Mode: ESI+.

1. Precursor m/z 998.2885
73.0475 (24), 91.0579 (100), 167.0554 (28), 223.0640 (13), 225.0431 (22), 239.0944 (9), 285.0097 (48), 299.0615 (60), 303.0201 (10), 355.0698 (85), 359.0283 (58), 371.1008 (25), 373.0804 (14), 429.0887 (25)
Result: Reads as siloxane background ion. Observed at 641 s.

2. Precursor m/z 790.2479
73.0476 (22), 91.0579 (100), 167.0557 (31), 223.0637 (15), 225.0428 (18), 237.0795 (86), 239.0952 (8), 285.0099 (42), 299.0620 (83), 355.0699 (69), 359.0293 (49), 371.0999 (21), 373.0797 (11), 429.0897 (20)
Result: Reads as siloxane background ion. Observed at 608 s.

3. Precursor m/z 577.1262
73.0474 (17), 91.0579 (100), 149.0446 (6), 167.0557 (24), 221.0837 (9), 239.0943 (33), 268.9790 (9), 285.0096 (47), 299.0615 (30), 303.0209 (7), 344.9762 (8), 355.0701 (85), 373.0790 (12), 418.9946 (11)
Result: Reads as siloxane background ion. Observed at 532 s.

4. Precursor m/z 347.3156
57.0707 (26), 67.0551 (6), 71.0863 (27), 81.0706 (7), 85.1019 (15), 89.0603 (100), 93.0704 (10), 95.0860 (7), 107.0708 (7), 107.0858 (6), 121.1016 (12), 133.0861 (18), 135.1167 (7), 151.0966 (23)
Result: [M+H]+ of C20H42O4; a weak lead is 2-[2-(2-tetradecoxyethoxy)ethoxy]ethanol, CCCCCCCCCCCCCCOCCOCCOCCO or something close to it. Class: Organooxygen compounds. Observed at 476 s.
Peaks: m/z 57.0707 C4H9+; m/z 67.0551 C5H7+; m/z 71.0863 C5H11+; m/z 81.0706 C6H9+; m/z 85.1019 C6H13+; m/z 93.0704 C7H9+; m/z 95.0860 C7H11+; m/z 107.0708 C4H11O3+; m/z 107.0858 C8H11+; m/z 121.1016 C9H13+; m/z 135.1167 C10H15+; m/z 151.0966 C6H15O4+
Ranked candidates for C20H42O4 [M+H]+: 2-[2-(2-tetradecoxyethoxy)ethoxy]ethanol, CCCCCCCCCCCCCCOCCOCCOCCO (0.52); something else (0.48)

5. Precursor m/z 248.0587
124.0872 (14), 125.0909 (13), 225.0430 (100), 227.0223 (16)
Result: Reads as siloxane background ion. Observed at 558 s.

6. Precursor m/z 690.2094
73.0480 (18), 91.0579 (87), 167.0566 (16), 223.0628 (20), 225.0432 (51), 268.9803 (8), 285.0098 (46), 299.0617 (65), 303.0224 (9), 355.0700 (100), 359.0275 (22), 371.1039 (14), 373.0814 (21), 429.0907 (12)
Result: Reads as siloxane background ion. Observed at 543 s.

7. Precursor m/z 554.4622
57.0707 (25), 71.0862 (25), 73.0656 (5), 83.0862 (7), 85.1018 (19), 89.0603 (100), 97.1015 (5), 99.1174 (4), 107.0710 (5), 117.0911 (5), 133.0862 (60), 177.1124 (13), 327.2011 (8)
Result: [M+NH4]+ of C29H60O8; a weak lead is CCCCCCCCCCCCCCCOCCOCCOCCOCCOCCOCCOCCO or something close to it. Class: Organooxygen compounds. Observed at 493 s.
Peaks: m/z 57.0707 C4H9+; m/z 71.0862 C5H11+; m/z 73.0656 C4H9O+; m/z 83.0862 C6H11+; m/z 85.1018 C6H13+; m/z 97.1015 C7H13+; m/z 99.1174 C7H15+; m/z 107.0710 C4H11O3+; m/z 117.0911 C6H13O2+
Ranked candidates for C29H60O8 [M+NH4]+: CCCCCCCCCCCCCCCOCCOCCOCCOCCOCCOCCOCCO (0.64); something else (0.36)

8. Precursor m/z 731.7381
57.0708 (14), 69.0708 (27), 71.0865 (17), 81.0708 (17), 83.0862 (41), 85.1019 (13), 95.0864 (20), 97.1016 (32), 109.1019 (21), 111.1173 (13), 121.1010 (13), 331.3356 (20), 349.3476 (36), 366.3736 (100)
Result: Tentatively the lipid FA 24:1 amide (C24H47NO, [2M+H]+). This ion alone may not settle the call. Observed at 578 s.
Peaks: m/z 57.0708 C4H9+; m/z 69.0708 C5H9+; m/z 71.0865 C5H11+; m/z 81.0708 C6H9+; m/z 83.0862 C6H11+; m/z 85.1019 C6H13+; m/z 95.0864 C7H11+; m/z 97.1016 C7H13+; m/z 109.1019 C8H13+; m/z 111.1173 C8H15+; m/z 121.1010 C9H13+; m/z 349.3476 C24H45O+; m/z 366.3736 C24H48NO+

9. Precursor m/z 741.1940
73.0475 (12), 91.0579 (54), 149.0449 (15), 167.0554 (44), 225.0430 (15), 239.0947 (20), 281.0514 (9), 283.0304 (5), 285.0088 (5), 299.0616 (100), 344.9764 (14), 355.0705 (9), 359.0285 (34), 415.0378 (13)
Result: Reads as siloxane background ion. Observed at 576 s.

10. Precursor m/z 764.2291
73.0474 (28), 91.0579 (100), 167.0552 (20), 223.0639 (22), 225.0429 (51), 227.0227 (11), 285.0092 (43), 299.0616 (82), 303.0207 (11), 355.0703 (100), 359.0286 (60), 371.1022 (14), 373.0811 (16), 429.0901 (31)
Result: Reads as siloxane background ion. Observed at 564 s.

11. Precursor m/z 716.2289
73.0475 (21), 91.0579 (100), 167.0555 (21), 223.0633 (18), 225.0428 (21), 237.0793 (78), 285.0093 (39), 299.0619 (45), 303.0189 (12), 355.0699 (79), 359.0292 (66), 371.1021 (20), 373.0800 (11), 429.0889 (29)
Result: Reads as siloxane background ion. Observed at 588 s.

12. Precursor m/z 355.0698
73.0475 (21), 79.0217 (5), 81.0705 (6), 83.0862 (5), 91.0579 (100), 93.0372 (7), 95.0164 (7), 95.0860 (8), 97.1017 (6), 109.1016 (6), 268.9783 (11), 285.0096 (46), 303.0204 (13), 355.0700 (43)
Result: Reads as siloxane background ion. Observed at 497 s.

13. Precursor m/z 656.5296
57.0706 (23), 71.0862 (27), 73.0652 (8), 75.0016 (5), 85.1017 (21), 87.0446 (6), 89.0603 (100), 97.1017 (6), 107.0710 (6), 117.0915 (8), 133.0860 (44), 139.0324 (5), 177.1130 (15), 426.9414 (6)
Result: [M+NH4]+ of C34H70O10; probably CCCCCCCCCCCCCCCCOCCOCCOCCOCCOCCOCCOCCOCCOCCO or a near isomer. Class: Organooxygen compounds. Observed at 511 s.
Peaks: m/z 57.0706 C4H9+; m/z 71.0862 C5H11+; m/z 73.0652 C4H9O+; m/z 85.1017 C6H13+; m/z 87.0446 C4H7O2+; m/z 97.1017 C7H13+; m/z 107.0710 C4H11O3+; m/z 117.0915 C6H13O2+
Ranked candidates for C34H70O10 [M+NH4]+: CCCCCCCCCCCCCCCCOCCOCCOCCOCCOCCOCCOCCOCCOCCO (0.71); something else (0.29)

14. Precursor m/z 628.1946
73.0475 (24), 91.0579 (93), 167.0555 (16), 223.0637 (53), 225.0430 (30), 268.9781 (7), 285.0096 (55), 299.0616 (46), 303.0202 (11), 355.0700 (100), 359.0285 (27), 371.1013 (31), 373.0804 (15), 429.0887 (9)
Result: Reads as siloxane background ion. Observed at 530 s.

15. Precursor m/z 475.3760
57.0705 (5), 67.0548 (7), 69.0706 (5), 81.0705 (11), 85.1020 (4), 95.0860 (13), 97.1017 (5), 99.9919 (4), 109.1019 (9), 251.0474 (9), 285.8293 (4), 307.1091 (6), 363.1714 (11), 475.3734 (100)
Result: Small ions: 109.1019 C8H13+, 97.1017 C7H13+, 95.0860 C7H11+, 81.0705 C6H9+, 69.0706 C5H9+, 67.0548 C5H7+, 57.0705 C4H9+. No confident formula. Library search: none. Observed at 554 s.

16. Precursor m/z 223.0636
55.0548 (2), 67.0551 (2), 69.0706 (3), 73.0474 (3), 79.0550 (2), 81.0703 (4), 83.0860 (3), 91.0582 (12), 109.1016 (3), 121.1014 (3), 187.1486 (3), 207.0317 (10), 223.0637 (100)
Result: Small ions: 83.0860 C6H11+, 81.0703 C6H9+, 79.0550 C6H7+, 69.0706 C5H9+, 55.0548 C4H7+. No confident formula. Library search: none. Observed at 496 s.

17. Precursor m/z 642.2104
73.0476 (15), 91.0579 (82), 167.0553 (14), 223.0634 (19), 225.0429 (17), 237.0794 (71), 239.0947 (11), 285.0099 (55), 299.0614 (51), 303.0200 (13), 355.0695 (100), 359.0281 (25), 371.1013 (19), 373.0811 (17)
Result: Reads as siloxane background ion. Observed at 570 s.

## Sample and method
Source: Homo sapiens
Instrument: Q Exactive
Sample metadata: clinical group: Alzheimer's disease or chronic illness; extract: methanol-water (4:1); method: C18 reverse phase, positive mode, Q Exactive; material: cerebrospinal fluid
Title: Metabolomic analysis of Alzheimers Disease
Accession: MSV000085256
